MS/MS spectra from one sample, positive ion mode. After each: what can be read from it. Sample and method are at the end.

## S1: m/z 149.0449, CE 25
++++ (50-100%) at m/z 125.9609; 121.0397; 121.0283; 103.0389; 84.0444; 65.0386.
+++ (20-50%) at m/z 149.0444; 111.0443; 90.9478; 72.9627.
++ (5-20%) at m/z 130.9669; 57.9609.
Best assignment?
Losses from the precursor: CH2O2 to 103.0389. By mass alone: 111.0443 C6H7O2+, 103.0389 C4H7O3+, 84.0444 C4H6NO+. Possible markers: 84.0444 (glutamate or glutamine fragment). Formula: undetermined. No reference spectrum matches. The spectrum may be mixed. Retention time: 5.4 min.

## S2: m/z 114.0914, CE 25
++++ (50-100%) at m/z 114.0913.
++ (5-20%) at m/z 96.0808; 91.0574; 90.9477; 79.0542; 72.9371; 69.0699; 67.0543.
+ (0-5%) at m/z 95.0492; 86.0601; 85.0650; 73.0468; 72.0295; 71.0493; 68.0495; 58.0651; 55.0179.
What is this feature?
Ion C6H12NO+, likely [M+H]+ of C6H11NO; structure open. The spectrum may be mixed. Retention time: 5.4 min.

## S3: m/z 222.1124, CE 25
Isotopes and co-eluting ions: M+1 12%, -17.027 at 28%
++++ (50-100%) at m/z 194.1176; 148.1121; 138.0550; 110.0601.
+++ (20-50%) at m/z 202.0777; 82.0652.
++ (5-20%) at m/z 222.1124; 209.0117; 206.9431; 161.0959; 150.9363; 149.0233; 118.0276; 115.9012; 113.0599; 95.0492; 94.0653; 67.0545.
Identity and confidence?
Ion C12H16NO3+, likely [M+H]+ of C12H15NO3; structure open. (p = 0.77). Retention time: 5.7 min.
Ranked candidates for C12H15NO3 [M+H]+: CCC(C)C1C(=O)OCc2ccc(C=O)n21, p=0.23; Cc1ccc(C=O)n1C1C(=O)OC(C)C1C (in silico), p=0.03; something else, p=0.74
Peak formulas, by exact mass: 67.0545 C5H7+; 82.0652 C5H8N+; 94.0653 C6H8N+; 95.0492 C6H7O+; 110.0601 C6H8NO+; 113.0599 C6H9O2+; 138.0550 C7H8NO2+; 148.1121 C10H14N+; 149.0233 C8H5O3+; 161.0959 C11H13O+; 194.1176 C11H16NO2+; 222.1124 C12H16NO3+ precursor

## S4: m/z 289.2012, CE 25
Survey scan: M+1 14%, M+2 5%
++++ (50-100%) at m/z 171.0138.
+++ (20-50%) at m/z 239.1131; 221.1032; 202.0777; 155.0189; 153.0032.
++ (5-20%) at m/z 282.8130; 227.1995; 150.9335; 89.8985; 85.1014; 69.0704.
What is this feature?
By mass alone: 85.1014 C6H13+, 69.0704 C5H9+. Formula: undetermined. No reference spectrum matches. Retention time: 5.8 min.

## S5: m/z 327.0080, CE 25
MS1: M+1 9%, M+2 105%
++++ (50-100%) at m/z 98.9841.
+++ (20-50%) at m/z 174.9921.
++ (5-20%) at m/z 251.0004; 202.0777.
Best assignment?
Tentative composition C9H19Cl3O4P+. This spectrum alone may not be enough to confirm it. (p = 0.82). Retention time: 6.0 min.

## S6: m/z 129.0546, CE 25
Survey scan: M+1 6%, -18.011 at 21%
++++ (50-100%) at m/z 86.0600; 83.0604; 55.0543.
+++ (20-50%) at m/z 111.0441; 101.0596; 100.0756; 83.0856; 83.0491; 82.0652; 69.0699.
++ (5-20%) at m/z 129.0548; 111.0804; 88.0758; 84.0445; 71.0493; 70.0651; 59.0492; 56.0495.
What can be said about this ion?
Losses from the precursor: H2O to 111.0441, CO to 101.0596, CH2O2 to 83.0491, C2H2O3 to 55.0543. By mass alone: 111.0441 C6H7O2+, 101.0596 C5H9O2+, 84.0445 C4H6NO+, 83.0604 C4H7N2+, 83.0491 C5H7O+, 71.0493 C4H7O+, 69.0699 C5H9+, 59.0492 C3H7O+, 56.0495 C3H6N+, 55.0543 C4H7+. Formula: undetermined. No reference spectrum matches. Retention time: 6.0 min.

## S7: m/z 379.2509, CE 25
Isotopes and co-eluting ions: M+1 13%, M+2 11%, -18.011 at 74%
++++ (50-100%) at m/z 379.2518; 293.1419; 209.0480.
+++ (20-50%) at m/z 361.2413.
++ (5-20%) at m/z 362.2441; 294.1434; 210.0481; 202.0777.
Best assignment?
Losses from the precursor: H2O to 361.2413. Tentative formulas, best first: C19H39O5S+ 0.88. If right, neutral C19H38O5S, [M+H]+. Assuming C19H39O5S+: assigned ions: 361.2413 C19H37O4S+, 293.1419 C13H25O5S+, 209.0480 C7H13O5S+. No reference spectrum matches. Retention time: 6.2 min.

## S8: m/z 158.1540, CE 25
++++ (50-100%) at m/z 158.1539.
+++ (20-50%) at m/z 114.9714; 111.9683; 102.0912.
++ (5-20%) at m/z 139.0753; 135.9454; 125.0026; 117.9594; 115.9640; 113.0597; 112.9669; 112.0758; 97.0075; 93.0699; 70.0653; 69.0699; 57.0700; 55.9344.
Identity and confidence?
Tentative composition C9H20NO+. Some main peaks are unassigned, so the spectrum may be mixed. The spectrum may be mixed. Retention time: 6.2 min.

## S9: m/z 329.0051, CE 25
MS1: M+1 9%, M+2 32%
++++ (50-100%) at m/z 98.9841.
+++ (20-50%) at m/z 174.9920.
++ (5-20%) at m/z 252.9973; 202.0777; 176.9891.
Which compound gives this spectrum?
Tentative composition C9H19Cl3O4P+. What was isolated is the M+2 isotope of that ion. (p = 0.74). Retention time: 6.3 min.

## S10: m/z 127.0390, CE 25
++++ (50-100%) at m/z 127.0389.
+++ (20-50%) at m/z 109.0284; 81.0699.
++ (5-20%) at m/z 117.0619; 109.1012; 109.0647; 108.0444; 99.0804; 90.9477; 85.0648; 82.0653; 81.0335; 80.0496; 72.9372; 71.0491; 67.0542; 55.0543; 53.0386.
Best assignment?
Tentative composition C6H7O3+. The spectrum may be mixed. Retention time: 6.3 min.

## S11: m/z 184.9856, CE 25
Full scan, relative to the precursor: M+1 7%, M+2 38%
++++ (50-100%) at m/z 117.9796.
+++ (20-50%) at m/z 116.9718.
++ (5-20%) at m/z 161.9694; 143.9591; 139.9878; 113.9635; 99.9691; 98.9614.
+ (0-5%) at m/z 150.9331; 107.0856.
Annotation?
Likely inorganic or metal-containing ion. (p = 0.80). Retention time: 6.5 min.

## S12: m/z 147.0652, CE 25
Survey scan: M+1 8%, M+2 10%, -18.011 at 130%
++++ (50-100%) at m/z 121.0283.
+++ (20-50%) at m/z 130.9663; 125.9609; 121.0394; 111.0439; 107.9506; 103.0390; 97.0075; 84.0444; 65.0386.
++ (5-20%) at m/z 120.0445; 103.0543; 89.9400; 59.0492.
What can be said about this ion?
Composition C6H11O4+; not identified further. A better scan would help confirm this. Some main peaks are unassigned, so the spectrum may be mixed. Retention time: 6.5 min.

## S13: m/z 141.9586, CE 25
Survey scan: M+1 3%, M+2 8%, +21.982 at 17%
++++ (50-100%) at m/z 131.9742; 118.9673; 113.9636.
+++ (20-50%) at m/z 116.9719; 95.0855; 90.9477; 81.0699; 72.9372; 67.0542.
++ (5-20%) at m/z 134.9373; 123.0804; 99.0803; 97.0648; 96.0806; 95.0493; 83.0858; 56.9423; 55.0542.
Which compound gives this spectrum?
Likely inorganic or metal-containing ion. (p = 0.80). Retention time: 6.6 min.

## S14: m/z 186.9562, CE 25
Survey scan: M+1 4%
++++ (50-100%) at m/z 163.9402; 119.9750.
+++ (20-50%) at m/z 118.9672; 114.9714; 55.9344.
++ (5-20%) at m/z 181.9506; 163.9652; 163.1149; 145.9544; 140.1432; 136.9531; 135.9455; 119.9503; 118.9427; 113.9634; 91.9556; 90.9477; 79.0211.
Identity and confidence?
Likely inorganic or metal-containing ion. (p = 0.80). Retention time: 6.8 min.

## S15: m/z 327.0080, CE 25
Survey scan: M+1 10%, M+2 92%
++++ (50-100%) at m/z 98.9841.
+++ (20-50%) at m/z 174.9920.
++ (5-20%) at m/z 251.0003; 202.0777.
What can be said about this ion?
Tentative composition C9H19Cl3O4P+. (p = 0.80). Retention time: 6.8 min.
Ranked candidates for C9H18Cl3O4P [M+H]+: Tris(2-chloropropyl) phosphate, CC(Cl)COP(=O)(OCC(C)Cl)OCC(C)Cl, p=0.22; Tris(1-chloro-2-propyl)phosphate, CC(CCl)OP(=O)(OC(C)CCl)OC(C)CCl, p=0.17; bis(1-chloropropan-2-yl) 2-chloropropyl phosphate, CC(Cl)COP(=O)(OC(C)CCl)OC(C)CCl, p=0.06; 1-chloropropan-2-yl bis(2-chloropropyl) phosphate, CC(Cl)COP(=O)(OCC(C)Cl)OC(C)CCl, p=0.04; Tris(3-chloropropyl) phosphate, O=P(OCCCCl)(OCCCCl)OCCCCl, p=0.04; something else, p=0.47

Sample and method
Sample origin: Homo sapiens
MS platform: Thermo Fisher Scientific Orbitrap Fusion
Sample: clinical group: maternal vitamin D deficient (25-D <20 ng/mL); extract: methanol; material: breast milk; vitamin d status: Low; chromatography: Reversed phase; Phenomenex Luna C18 (100 mm x 1 mm, 3-micron, 100 angstrom Pore); sample source: Maternal Breast Milk MS Ionization
Data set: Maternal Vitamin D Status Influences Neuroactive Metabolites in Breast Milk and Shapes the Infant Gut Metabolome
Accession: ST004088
